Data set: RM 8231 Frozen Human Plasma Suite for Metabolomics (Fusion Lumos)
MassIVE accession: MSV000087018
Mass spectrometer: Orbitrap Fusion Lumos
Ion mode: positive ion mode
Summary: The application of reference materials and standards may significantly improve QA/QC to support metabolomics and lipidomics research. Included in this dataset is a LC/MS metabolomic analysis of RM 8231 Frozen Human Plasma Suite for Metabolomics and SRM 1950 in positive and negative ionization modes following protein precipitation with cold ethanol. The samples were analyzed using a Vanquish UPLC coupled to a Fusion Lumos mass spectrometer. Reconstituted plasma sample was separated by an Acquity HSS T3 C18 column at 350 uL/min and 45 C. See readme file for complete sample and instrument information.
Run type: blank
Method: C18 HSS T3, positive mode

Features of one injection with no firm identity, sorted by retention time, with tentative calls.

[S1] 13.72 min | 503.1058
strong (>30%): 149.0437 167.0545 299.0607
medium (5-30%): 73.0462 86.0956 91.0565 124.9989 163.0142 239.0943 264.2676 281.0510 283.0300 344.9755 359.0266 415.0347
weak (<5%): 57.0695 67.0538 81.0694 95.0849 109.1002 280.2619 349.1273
Likely siloxane background ion.

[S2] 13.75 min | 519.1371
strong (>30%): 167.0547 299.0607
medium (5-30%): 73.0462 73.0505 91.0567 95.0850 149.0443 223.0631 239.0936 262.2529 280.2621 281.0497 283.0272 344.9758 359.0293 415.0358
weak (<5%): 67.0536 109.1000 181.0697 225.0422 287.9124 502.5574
Low-mass fragments fit 149.0443 C6H5N4O+, 95.0850 C7H11+. No formula scored well. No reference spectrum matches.

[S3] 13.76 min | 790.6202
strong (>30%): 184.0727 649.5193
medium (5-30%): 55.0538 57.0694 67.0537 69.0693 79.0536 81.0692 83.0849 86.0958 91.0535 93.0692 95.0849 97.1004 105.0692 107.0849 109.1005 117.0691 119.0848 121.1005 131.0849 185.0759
Tentatively the lipid PC 36:1 (C44H86NO8P, [M+H]+). The selected precursor is its M+2 isotope peak.
